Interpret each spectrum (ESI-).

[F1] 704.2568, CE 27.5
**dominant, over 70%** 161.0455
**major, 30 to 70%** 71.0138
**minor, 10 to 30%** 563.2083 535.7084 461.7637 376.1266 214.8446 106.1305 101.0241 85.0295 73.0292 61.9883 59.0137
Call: Small ions: 101.0241 C4H5O3-, 85.0295 C4H5O2-, 73.0292 C3H5O2-, 71.0138 C3H3O2-, 59.0137 C2H3O2-.

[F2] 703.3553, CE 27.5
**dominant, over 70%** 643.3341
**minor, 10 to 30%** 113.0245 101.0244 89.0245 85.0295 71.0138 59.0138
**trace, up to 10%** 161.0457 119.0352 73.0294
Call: Likely formula C32H52O13 ([M+CH3COO]-, ion C34H55O15-).
Assigned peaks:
59.0138: C2H3O2-
71.0138: C3H3O2-
73.0294: C3H5O2-
85.0295: C4H5O2-
89.0245: C3H5O3-
101.0244: C4H5O3-
113.0245: C5H5O3-
119.0352: C4H7O4-
161.0457: C6H9O5-
643.3341: C32H51O13- (C2H4O2 lost)

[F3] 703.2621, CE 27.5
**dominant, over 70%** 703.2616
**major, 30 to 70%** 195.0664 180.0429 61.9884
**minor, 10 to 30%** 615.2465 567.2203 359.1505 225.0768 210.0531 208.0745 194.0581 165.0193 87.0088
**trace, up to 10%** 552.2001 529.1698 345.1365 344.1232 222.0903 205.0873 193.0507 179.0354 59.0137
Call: Small ions: 87.0088 C3H3O3-, 59.0137 C2H3O2-.

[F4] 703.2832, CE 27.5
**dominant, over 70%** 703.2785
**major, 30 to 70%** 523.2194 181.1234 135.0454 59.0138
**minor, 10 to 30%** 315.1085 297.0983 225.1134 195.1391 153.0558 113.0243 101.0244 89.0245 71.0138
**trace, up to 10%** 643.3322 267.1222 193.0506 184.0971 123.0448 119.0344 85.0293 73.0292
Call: Formula candidates: C32H47O17- 0.78. Assuming C32H47O17-: fragment formulas: 523.2194 C26H35O11-, 315.1085 C14H19O8-, 297.0983 C14H17O7-, 225.1134 C12H17O4-, 195.1391 C12H19O2-, 193.0506 C10H9O4-, 181.1234 C11H17O2-, 153.0558 C8H9O3-, 135.0454 C8H7O2-, 123.0448 C7H7O2-, 119.0344 C4H7O4-, 113.0243 C5H5O3-, 101.0244 C4H5O3-, 89.0245 C3H5O3-, 85.0293 C4H5O2-, 73.0292 C3H5O2-, 71.0138 C3H3O2-, 59.0138 C2H3O2-. Losses from the precursor: C6H12O6 to 523.2194.

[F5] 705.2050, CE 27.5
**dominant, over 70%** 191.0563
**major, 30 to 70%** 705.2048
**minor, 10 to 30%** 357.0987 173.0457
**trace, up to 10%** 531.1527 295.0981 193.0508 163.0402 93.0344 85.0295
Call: Likely formula C33H38O17 ([M-H]-, ion C33H37O17-).
Assigned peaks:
93.0344: C6H5O-
163.0402: C9H7O3-
173.0457: C7H9O5-
191.0563: C7H11O6-
295.0981: C18H15O4-
357.0987: C19H17O7-
531.1527: C26H27O12- (C7H10O5 lost)
705.2048: C33H37O17- (precursor)

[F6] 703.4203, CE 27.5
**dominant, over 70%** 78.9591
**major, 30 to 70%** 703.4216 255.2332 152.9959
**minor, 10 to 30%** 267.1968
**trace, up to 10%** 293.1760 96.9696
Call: Tentatively the lipid PA 33:3;O3 (C36H65O11P, [M-H]-).
Assigned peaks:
78.9591: O3P-
96.9696: H2O4P-
152.9959: C3H6O5P-
255.2332: C16H31O2-
267.1968: C16H27O3-
293.1760: C17H25O4-
703.4216: C36H64O11P- (precursor)

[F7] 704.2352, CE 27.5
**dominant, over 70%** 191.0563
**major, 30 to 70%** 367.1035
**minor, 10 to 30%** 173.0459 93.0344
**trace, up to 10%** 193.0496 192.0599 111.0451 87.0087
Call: Small ions: 93.0344 C6H5O-, 87.0087 C3H3O3-.

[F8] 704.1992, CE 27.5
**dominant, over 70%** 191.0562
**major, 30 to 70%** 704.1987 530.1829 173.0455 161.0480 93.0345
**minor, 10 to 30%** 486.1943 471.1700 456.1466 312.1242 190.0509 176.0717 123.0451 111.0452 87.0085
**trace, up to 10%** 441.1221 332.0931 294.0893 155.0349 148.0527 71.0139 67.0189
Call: Formula candidates: C36H34NO14- 0.56. The first would be C36H35NO14 as [M-H]-. Assuming C36H34NO14-: fragment formulas: 530.1829 C30H28NO8-, 486.1943 C29H28NO6-, 456.1466 C27H22NO6-, 312.1242 C18H18NO4-, 191.0562 C7H11O6-, 190.0509 C10H8NO3-, 176.0717 C10H10NO2-, 173.0455 C7H9O5-, 123.0451 C7H7O2-, 111.0452 C6H7O2-, 93.0345 C6H5O-, 87.0085 C3H3O3-, 67.0189 C4H3O-.

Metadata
Source given for the study: Coptis chinensis
Instrument: Q Exactive
Title: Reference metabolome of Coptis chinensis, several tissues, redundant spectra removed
